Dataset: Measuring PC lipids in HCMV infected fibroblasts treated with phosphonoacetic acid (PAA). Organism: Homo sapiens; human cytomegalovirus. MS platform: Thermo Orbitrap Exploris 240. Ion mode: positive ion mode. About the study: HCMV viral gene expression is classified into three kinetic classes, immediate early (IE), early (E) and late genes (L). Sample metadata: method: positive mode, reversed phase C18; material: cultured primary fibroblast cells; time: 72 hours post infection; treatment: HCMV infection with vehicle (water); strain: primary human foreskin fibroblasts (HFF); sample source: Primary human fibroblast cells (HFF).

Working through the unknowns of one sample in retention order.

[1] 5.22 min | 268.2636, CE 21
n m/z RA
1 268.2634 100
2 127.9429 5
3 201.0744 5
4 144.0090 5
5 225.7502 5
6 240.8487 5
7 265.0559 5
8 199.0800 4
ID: Ion formula C17H34NO+; adduct and structure open. A better scan would help confirm this.

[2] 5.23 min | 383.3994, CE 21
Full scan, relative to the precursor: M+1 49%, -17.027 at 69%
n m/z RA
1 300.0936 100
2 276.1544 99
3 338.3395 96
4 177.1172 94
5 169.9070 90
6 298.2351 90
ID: Ion formula probably C24H51N2O+. Another ion of the same compound would help confirm this.

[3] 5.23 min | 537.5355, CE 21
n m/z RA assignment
1 282.2793 100 C18H36NO+
2 256.2632 99 C16H34NO+
3 537.5338 78 C34H69N2O2+ precursor
4 135.9906 34
5 171.9263 32
6 379.0222 32
7 374.8614 31
8 146.8750 31
9 217.1308 26
ID: Ion formula probably C34H69N2O2+. (p = 0.74).
Structure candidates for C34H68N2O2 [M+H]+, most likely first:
N-[2-(hexadecanoylamino)ethyl]hexadecanamide, CCCCCCCCCCCCCCCC(=O)NCCNC(=O)CCCCCCCCCCCCCCC: 27%
18-(hexadecanoylamino)octadecanamide, CCCCCCCCCCCCCCCC(=O)NCCCCCCCCCCCCCCCCCC(N)=O: 8%
2-[1-(hexadecanoylamino)ethyl]hexadecanamide, CCCCCCCCCCCCCCCC(=O)NC(C)C(CCCCCCCCCCCCCC)C(N)=O: 5%
none of these: 60%

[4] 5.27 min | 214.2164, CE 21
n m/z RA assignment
1 214.2166 100 C13H28NO+ precursor
2 154.1592 30 C10H20N+ (C3H8O lost)
3 158.0273 12
4 141.0006 8
5 166.2029 3
6 97.0384 3
7 157.1176 3
8 155.0045 3
9 48.9054 3
10 207.1649 3
11 81.8941 2
ID: Ion formula probably C13H28NO+. This spectrum alone may not be enough to confirm it. (p = 0.84)

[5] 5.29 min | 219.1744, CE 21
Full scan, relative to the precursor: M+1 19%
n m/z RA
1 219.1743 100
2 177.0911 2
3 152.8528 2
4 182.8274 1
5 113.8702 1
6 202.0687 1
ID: Ion formula C15H23O+; adduct and structure open. A better scan would help confirm this.

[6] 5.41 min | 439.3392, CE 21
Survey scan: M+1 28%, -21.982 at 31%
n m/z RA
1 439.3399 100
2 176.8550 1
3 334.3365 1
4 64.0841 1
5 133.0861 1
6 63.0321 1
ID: Ion formula probably C24H48NaO5+. Another ion of the same compound would help confirm this.

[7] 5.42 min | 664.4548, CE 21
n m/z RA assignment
1 184.0734 100 C5H15NO4P+
2 664.4536 86 C34H67NO9P+ precursor
3 552.3337 5
4 608.3961 4
5 210.8038 3
6 108.0481 3
ID: Ion C34H67NO9P+, likely [M+H]+ of C34H66NO9P; structure open. (p = 0.76)

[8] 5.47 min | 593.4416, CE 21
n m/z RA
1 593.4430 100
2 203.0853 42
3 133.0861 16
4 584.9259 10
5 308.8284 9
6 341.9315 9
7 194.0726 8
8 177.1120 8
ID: Ranked ion formulas (unconfirmed): C35H61O7+, score 0.42. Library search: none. The spectrum may be mixed.

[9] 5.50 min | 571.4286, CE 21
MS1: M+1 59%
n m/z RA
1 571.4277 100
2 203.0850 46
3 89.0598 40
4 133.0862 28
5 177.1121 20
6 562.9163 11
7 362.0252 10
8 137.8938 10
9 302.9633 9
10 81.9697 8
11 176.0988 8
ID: No confident formula. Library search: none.

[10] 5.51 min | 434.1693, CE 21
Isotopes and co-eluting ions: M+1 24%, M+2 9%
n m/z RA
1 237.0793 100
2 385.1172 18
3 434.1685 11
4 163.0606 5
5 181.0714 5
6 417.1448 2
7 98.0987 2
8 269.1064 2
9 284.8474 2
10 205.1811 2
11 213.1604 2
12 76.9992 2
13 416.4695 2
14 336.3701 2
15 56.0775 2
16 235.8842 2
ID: No confident formula. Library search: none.

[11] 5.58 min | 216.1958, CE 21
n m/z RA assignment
1 184.1697 100 C11H22NO+ (CH4O lost)
2 198.1855 90 C12H24NO+ (H2O lost)
3 216.1959 83 C12H26NO2+ precursor
4 203.0854 45
5 126.1280 20 C8H16N+ (C4H10O2 lost)
6 140.0290 8
7 191.2291 8
8 54.0429 8
9 181.0043 8
10 54.9862 7
ID: Ion C12H26NO2+, likely [M+H]+ of C12H25NO2; structure open. (p = 0.85)

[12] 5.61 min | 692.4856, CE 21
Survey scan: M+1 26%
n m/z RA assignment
1 184.0733 100 C5H15NO4P+
2 692.4857 91 C36H71NO9P+ precursor
3 226.1198 2
4 202.0897 2
5 425.3100 2
6 86.0964 2
7 333.9759 1
8 73.0196 1
ID: Ion formula probably C36H71NO9P+. Class: Glycerophospholipids. (p = 0.81)

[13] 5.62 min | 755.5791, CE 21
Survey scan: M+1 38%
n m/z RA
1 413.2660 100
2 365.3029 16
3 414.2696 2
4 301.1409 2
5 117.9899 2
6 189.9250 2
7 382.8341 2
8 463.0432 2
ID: Ranked ion formulas (unconfirmed): C45H80NaO7+, score 0.16. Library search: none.

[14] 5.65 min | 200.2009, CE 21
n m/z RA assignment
1 200.2009 100 C12H26NO+ precursor
2 140.1433 33 C9H18N+ (C3H8O lost)
3 74.0965 1
4 65.9587 1
5 71.9870 1
6 78.0315 1
7 58.0651 1
ID: Ion C12H26NO+, likely [M+H]+ of C12H25NO; structure open. (p = 0.77)

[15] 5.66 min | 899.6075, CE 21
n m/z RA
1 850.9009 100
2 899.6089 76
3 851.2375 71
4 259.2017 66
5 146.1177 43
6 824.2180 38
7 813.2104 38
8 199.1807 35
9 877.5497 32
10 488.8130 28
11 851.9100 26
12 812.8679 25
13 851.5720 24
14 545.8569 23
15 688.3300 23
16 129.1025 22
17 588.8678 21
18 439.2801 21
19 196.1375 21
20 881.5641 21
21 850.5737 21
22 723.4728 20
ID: No confident formula. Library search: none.

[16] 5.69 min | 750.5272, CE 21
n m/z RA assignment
1 184.0733 100 C5H15NO4P+
2 88.1121 72 C5H14N+
3 718.4995 54 C38H73NO9P+ (CH4O lost)
4 413.2666 53 C19H42O7P+
5 483.3529 27
6 608.0250 10
7 177.8720 10
8 704.7077 9
9 735.3225 9
10 154.1268 9
11 584.5547 9
12 255.7681 8
ID: Ion formula probably C39H77NO10P+. (p = 0.61)

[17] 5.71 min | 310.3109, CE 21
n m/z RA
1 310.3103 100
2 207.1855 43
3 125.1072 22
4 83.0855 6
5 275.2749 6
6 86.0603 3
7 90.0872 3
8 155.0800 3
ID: Mass differences fit H2O + NH3 to 275.2749. No confident formula. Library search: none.

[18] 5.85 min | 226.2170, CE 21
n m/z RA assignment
1 226.2167 100 C14H28NO+ precursor
2 154.1592 24 C10H20N+ (C4H8O lost)
3 126.1277 7 C8H16N+ (C6H12O lost)
4 100.1122 6 C6H14N+ (C8H14O lost)
5 90.9767 6
6 86.0966 4 C5H12N+ (C9H16O lost)
7 197.1763 3
8 97.1009 3 C7H13+ (C7H15NO lost)
9 184.1698 3 C11H22NO+ (C3H6 lost)
10 141.8294 3
11 107.9623 3
ID: Ion formula C14H28NO+; adduct and structure open. A better scan would help confirm this. (p = 0.96) The spectrum may be mixed.

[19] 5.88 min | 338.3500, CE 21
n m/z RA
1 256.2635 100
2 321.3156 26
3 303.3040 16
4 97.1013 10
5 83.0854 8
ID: No confident formula. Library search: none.

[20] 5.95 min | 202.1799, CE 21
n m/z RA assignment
1 184.1695 100 C11H22NO+ (H2O lost)
2 202.1804 84 C11H24NO2+ precursor
3 170.1542 61 C10H20NO+ (CH4O lost)
4 112.1122 19 C7H14N+ (C4H10O2 lost)
5 200.0631 18
6 102.0374 14
7 68.0484 12
8 93.8637 12
9 130.0012 12
10 139.9146 11
11 127.9325 11
12 59.0417 11
ID: Ion C11H24NO2+, likely [M+H]+ of C11H23NO2; structure open. A better scan would help confirm this. (p = 0.73).
Structure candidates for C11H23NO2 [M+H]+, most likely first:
11-aminoundecanoicacid, NCCCCCCCCCCC(=O)O: 11%
none of these: 89%

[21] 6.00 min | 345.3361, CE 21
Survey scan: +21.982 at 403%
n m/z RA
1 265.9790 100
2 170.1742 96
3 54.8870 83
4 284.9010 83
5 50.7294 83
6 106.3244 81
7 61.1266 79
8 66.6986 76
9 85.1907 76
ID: Ion formula probably C21H45O3+. Much of the strong signal is not assigned to this ion.

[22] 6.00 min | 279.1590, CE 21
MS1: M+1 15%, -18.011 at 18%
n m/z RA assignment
1 149.0232 100 C8H5O3+ (C8H18O lost)
2 167.0339 40 C8H7O4+ (C8H16 lost)
3 71.0855 10 C5H11+
4 57.0699 6 C4H9+
5 279.1587 6 C16H23O4+ precursor
6 59.0490 1
ID: [M+H]+ of C16H22O4; best candidate, uncertain: MEHP, CCCCC(CC)COC(=O)c1ccccc1C(=O)O. Class: Benzene and substituted derivatives. (p = 0.67).
Structure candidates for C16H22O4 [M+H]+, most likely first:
MEHP, CCCCC(CC)COC(=O)c1ccccc1C(=O)O: 67%
Octyl hydrogen phthalate, CCCCCCCCOC(=O)c1ccccc1C(=O)O: 4%
none of these: 29%
